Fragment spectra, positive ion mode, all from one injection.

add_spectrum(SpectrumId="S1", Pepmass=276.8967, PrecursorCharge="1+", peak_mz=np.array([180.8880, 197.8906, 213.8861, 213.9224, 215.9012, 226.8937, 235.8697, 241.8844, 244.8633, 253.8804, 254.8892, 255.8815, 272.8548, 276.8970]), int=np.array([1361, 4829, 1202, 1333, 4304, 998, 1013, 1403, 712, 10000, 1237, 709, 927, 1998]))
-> Likely inorganic or metal-containing ion. tR 681 s.

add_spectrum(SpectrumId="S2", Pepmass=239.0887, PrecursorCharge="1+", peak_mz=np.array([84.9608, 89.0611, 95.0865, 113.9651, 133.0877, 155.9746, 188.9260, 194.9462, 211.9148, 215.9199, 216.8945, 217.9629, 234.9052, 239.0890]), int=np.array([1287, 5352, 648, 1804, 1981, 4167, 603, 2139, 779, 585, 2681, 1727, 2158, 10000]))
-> Likely inorganic or metal-containing ion. A better scan would help confirm this. tR 682 s.

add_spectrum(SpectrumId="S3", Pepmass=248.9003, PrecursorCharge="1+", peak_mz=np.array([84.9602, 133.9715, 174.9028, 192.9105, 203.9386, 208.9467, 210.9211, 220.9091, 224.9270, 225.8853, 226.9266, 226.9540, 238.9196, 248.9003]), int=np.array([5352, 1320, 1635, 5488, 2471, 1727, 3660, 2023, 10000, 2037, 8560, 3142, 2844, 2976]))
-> Likely inorganic or metal-containing ion. tR 681 s.

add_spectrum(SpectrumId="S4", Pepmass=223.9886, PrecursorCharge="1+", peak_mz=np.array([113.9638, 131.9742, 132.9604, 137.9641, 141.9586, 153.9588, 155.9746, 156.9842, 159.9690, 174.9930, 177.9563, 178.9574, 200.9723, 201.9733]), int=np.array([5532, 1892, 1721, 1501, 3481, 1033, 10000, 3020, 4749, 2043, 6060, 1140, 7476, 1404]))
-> Likely inorganic or metal-containing ion. tR 681 s.

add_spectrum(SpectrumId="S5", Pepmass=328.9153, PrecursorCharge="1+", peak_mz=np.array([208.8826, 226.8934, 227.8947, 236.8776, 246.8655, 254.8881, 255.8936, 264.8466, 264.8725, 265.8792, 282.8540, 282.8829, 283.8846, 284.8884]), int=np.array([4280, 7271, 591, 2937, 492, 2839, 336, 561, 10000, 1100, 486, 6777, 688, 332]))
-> Likely inorganic or metal-containing ion. tR 680 s.

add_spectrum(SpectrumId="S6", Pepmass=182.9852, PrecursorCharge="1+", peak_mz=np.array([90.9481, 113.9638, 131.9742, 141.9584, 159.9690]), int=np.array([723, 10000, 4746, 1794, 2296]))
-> Likely inorganic or metal-containing ion. tR 683 s.

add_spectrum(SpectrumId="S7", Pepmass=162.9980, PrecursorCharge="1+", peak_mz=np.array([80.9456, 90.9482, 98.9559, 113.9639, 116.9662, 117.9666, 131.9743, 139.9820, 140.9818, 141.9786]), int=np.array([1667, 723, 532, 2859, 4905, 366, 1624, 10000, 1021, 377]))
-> Likely inorganic or metal-containing ion. tR 682 s.

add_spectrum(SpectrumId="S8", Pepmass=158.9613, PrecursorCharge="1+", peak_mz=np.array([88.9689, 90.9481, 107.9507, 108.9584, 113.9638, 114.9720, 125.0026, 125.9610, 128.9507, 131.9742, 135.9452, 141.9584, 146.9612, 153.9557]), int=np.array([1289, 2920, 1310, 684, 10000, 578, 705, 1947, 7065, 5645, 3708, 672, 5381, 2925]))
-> Likely inorganic or metal-containing ion. tR 681 s.

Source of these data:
Sample origin: Homo sapiens
MS platform: Q Exactive
Study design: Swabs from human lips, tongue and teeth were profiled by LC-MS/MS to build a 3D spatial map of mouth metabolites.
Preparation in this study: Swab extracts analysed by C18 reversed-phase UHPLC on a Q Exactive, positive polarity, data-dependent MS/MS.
Material: mouth swab
Method: C18 RP-UHPLC, Q Exactive, positive mode
Study: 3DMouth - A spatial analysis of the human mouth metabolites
Keywords: Human, Swab, Mouth, Teeth
